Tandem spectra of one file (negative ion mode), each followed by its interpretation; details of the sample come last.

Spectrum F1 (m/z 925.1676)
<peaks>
65.002/8
83.012/4
107.013/17
135.007/2
151.003/95
152.006/5
169.013/3
178.998/100
180.001/3
243.030/6 "C13H7O5-"
255.032/3
271.025/14
287.021/2
299.019/4
300.028/21 "C15H8O7-•"
301.034/11
315.014/41
316.019/5
607.132/2
609.048/3
609.146/52 "C27H29O16-"
610.146/7
</peaks>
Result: Ion formula probably C42H37O24-. Energy setting: 27.5.

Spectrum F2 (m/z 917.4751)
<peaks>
71.013/32
73.028/7
85.028/7
89.023/15
101.023/16
113.023/9
125.023/8
171.102/31
195.138/7
201.112/24 "C10H17O4-"
207.102/14 "C12H15O3-"
209.118/15 "C12H17O3-"
223.133/7 "C13H19O3-"
225.113/34 "C12H17O4-"
275.201/7
291.197/13 "C18H27O3-"
293.212/100 "C18H29O3-"
294.216/7
397.135/32 "C15H25O12-"
415.146/15 "C15H27O13-"
623.253/6
899.458/7
</peaks>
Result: Ion formula probably C45H73O19-. Energy setting: 27.5.

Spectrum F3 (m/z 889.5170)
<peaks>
71.013/18
83.049/5
85.028/5
87.008/4
89.023/14
101.023/13
113.023/7
119.034/4
125.023/7
161.045/4
163.112/4 "C11H15O-"
165.127/3
179.056/3
209.118/100 "C12H17O3-"
210.121/5
227.128/11 "C12H19O4-"
235.082/6 "C9H15O7-"
281.249/58 "C18H33O2-"
282.252/7
379.124/7 "C15H23O11-"
397.135/37 "C15H25O12-"
415.145/8 "C15H27O13-"
</peaks>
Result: Ion formula probably C45H77O17-. Energy setting: 27.5.

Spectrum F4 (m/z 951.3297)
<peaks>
71.013/11
134.036/14 "C8H6O2-•"
149.024/33 "C8H5O3-"
150.032/15 "C8H6O3-•"
160.016/15
164.047/35 "C9H8O3-•"
165.055/12 "C9H9O3-"
175.003/13
175.039/16 "C10H7O3-"
179.071/12 "C10H11O3-"
190.027/37 "C10H6O4-•"
191.034/11 "C10H7O4-"
193.050/15 "C10H9O4-"
205.050/41 "C11H9O4-"
206.058/22 "C11H10O4-•"
221.081/27 "C12H13O4-"
223.061/54 "C11H11O5-"
235.061/14 "C12H11O5-"
265.072/100 "C13H13O6-"
295.082/52 "C14H15O7-"
325.093/64 "C15H17O8-"
385.114/27 "C17H21O10-"
</peaks>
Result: Ion formula probably C48H55O20-. Energy setting: 27.5.

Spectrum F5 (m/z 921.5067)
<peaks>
71.013/13
85.028/5
87.007/5
89.023/9
97.028/10
99.008/19
101.023/11
113.023/5
125.023/7
125.096/5
163.112/8
181.123/17 "C11H17O2-"
207.102/43 "C12H15O3-"
225.113/67 "C12H17O4-"
226.116/4
243.123/22 "C12H19O5-"
255.233/61 "C16H31O2-"
397.135/9 "C15H25O12-"
605.246/18 "C27H41O15-"
623.253/7
861.485/100 "C43H73O17- (C2H4O2 lost)"
862.490/26
</peaks>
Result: Ion formula probably C45H77O19-. Energy setting: 27.5.

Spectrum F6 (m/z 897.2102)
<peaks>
65.002/15
83.012/10
107.013/24
123.044/10
125.023/23
151.003/83
152.011/18 "C7H4O4-•"
161.024/13 "C9H5O3-"
178.998/39
239.034/11
243.029/11 "C13H7O5-"
255.029/14
257.045/11 "C14H9O5-"
295.025/17
296.033/23
297.041/16 "C16H9O6-"
340.023/14
341.030/30 "C17H9O8-"
545.110/12 "C29H21O11-"
589.098/15 "C30H21O13-"
745.171/11
897.209/100 "C42H41O22- precursor"
</peaks>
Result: Ion formula probably C42H41O22-. Energy setting: 27.5.

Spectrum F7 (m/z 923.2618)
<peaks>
123.044/3
153.055/2
160.016/1
175.040/1
211.040/1
227.035/25 "C13H7O4-"
228.038/2
229.050/3
255.030/35
256.035/5
257.046/2
284.033/41 "C15H8O6-•"
285.040/50 "C15H9O6-"
286.044/4
337.092/3
431.098/100 "C21H19O10-"
432.101/12
491.154/1
</peaks>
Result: Ion formula probably C45H47O21-. Energy setting: 27.5.

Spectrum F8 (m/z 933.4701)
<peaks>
71.013/91
73.028/14
85.028/13
87.008/16
89.023/33
96.959/13
97.028/18
101.023/37
113.023/19
125.023/16
163.112/15 "C11H15O-"
171.102/72
201.113/59 "C10H17O4-"
207.102/31 "C12H15O3-"
209.118/52 "C12H17O3-"
225.113/85 "C12H17O4-"
291.196/49 "C18H27O3-"
309.207/100 "C18H29O4-"
397.135/65 "C15H25O12-"
415.147/25 "C15H27O13-"
623.255/15 "C27H43O16-"
915.461/16 "C45H71O19- (H2O lost)"
</peaks>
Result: Ion formula probably C45H73O20-. Energy setting: 27.5.

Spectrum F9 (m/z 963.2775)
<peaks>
107.013/1
151.003/1
163.003/2
185.060/1
187.039/1
211.040/1
213.055/1
227.034/16 "C13H7O4-"
228.039/1
229.050/6 "C13H9O4-"
239.035/1
255.030/31
256.035/4
257.045/4 "C14H9O5-"
284.033/41 "C15H8O6-•"
285.040/54 "C15H9O6-"
286.044/4
593.151/100 "C27H29O15-"
594.154/16
</peaks>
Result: Ion formula probably C44H51O24-. Likely class: Flavonoids. Energy setting: 27.5.

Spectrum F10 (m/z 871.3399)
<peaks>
137.023/20
151.003/4
151.039/4
165.019/100 "C8H5O4-"
166.026/10
175.039/4
179.034/20 "C9H7O4-"
180.042/53 "C9H8O4-•"
181.050/30 "C9H9O4-"
194.058/7
195.066/61 "C10H11O4-"
205.087/3
207.066/4 "C11H11O4-"
209.081/5 "C11H13O4-"
210.053/10
225.077/46 "C11H13O5-"
389.161/13 "C21H25O7-"
567.223/8 "C31H35O10-"
597.234/10 "C32H37O11-"
615.245/3
645.257/4 "C33H41O13-"
775.299/5 "C42H47O14- (C2H8O4 lost)"
</peaks>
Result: C44H55O18-; most likely C44H56O18 as [M-H]-. No structure assigned. Energy setting: 27.5.

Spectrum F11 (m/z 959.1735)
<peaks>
125.023/6
139.003/6
151.003/13
178.998/15
203.035/7 "C11H7O4-"
243.030/10 "C13H7O5-"
271.025/23
286.012/5
287.020/33
299.019/7
300.027/23 "C15H8O7-•"
301.035/14 "C15H9O7-"
303.014/8
315.015/64
316.022/26 "C15H8O8-•"
317.030/10 "C15H9O8-"
332.017/20 "C15H8O9-•"
333.025/6 "C15H9O9-"
463.088/28 "C21H19O12-"
479.083/35 "C21H19O13-"
495.078/100 "C21H19O14-"
496.081/12
</peaks>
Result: Ion formula probably C42H39O26-. Energy setting: 27.5.

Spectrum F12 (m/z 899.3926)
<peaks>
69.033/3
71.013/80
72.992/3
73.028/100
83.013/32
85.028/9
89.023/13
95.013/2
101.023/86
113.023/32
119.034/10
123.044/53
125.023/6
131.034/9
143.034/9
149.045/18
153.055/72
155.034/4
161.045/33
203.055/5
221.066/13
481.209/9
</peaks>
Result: Ion formula C43H63O20-; adduct and structure open. Energy setting: 27.5.

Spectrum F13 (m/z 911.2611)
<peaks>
123.044/3
125.023/1
134.060/1
153.055/5 "C8H9O3-"
163.003/1
187.039/1
211.038/1
227.035/25 "C13H7O4-"
228.038/1
229.050/4 "C13H9O4-"
255.030/37
256.036/5
257.045/3
284.033/49 "C15H8O6-•"
285.040/56 "C15H9O6-"
286.044/4
431.098/100 "C21H19O10-"
432.102/9
</peaks>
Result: Ion formula probably C44H47O21-. Energy setting: 27.5.

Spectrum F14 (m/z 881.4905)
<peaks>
61.987/7
71.013/23
85.028/6
87.007/6
89.023/18
101.023/17
113.023/9
119.034/7
125.024/9 "C6H5O3-"
179.055/5 "C6H11O6-"
195.138/9 "C12H19O2-"
205.123/10 "C13H17O2-"
223.134/100 "C13H19O3-"
224.136/6
235.082/8 "C9H15O7-"
277.217/70 "C18H29O2-"
278.221/5
379.123/10
397.135/64 "C15H25O12-"
415.146/12 "C15H27O13-"
603.264/7 "C28H43O14-"
621.274/6
</peaks>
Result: Ion formula probably C46H73O16-. Energy setting: 27.5.

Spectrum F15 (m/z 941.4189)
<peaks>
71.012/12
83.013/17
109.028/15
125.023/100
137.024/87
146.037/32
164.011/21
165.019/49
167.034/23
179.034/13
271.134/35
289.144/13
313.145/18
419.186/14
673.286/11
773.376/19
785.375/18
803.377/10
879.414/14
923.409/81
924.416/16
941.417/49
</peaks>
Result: Precursor loses H2O to 923.409. Energy setting: 27.5.

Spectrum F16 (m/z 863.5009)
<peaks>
71.013/14
73.028/2
83.049/5
85.028/3
87.008/3
89.023/12
101.023/11
113.023/6
119.034/3
125.023/6
161.044/3
163.112/5
179.055/3
209.118/100 "C12H17O3-"
210.121/6
227.128/12 "C12H19O4-"
235.082/5 "C9H15O7-"
255.233/43 "C16H31O2-"
256.236/4
379.125/8 "C15H23O11-"
397.135/27 "C15H25O12-"
415.146/7 "C15H27O13-"
</peaks>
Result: Ion formula probably C43H75O17-. Energy setting: 27.5.

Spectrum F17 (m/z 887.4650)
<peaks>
61.987/5
71.012/11
72.992/2
87.007/2
89.023/11
96.959/5
97.065/3 "C6H9O-"
101.023/7
113.023/4
116.927/2
119.034/2
125.023/5
151.112/10 "C10H15O-"
161.023/2
169.123/51 "C10H17O2-"
170.126/2
195.139/3 "C12H19O2-"
213.113/7 "C11H17O4-"
293.212/9 "C18H29O3-"
438.464/2
611.251/4
887.465/100 "C44H71O18- precursor"
</peaks>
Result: Ion formula probably C44H71O18-. Energy setting: 27.5.

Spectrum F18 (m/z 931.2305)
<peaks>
109.028/21
123.044/16
125.023/89
137.023/17
151.039/11 "C8H7O3-"
161.023/25
175.039/9 "C10H7O3-"
187.040/7 "C11H7O3-"
191.055/36 "C7H11O6-"
203.071/8 "C12H11O3-"
245.045/8 "C13H9O5-"
245.081/12 "C14H13O4-"
255.030/11
287.056/20 "C15H11O6-"
289.072/70 "C15H13O6-"
299.056/10 "C16H11O6-"
407.077/81 "C22H15O8-"
425.088/100 "C22H17O9-"
426.091/9
451.104/28 "C24H19O9-"
577.135/81 "C30H25O12-"
578.137/11
</peaks>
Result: C46H43O21-; most likely C45H42O19 as [M+HCOO]-. No structure assigned. Energy setting: 27.5.

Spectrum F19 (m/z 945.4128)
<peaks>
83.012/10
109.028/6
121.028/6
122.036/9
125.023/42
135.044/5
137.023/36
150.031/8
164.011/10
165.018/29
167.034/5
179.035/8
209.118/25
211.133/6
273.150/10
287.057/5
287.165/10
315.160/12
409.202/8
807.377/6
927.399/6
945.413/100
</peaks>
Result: Fragments with one fitting formula: 150.031 C6H4N3O2-, 122.036 C5H4N3O-. Energy setting: 27.5.

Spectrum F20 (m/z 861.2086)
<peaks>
65.002/1
107.013/2
109.028/2
121.028/2
147.044/3
151.003/8
163.003/2
165.055/3
178.998/3
207.066/1
227.034/2
243.029/5 "C13H7O5-"
255.030/15
256.032/1
271.025/35
272.029/3
283.025/1
300.028/70 "C15H8O7-•"
301.035/28 "C15H9O7-"
302.039/2
609.146/100 "C27H29O16-"
610.150/15
</peaks>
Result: C39H41O22-; most likely C38H40O20 as [M+HCOO]-. No structure assigned. Likely class: Flavonoids. Energy setting: 27.5.

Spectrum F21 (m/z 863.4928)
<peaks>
78.958/98
80.964/11
96.059/5
96.968/24
111.080/5
141.005/6
144.067/5
152.995/27 "C3H6O5P-"
169.122/5
192.958/10
197.118/41 "C11H17O3-"
211.133/9 "C12H19O3-"
217.002/8
223.001/9 "C6H8O7P-"
241.012/59 "C6H10O8P-"
247.001/6 "C8H8O7P-"
255.233/100 "C16H31O2-"
256.236/7
291.194/7
297.033/6 "C16H10O4P-"
691.912/7
863.495/78 "C43H76O15P- precursor"
</peaks>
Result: Tentatively the lipid PI 34:3;O2 (C43H77O15P, [M-H]-). Energy setting: 27.5.

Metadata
Source given for the study: Cinnamomum camphora
Mass spectrometer: Q Exactive
Data set: Reference metabolome of Cinnamomum camphora, several tissues, redundant spectra removed
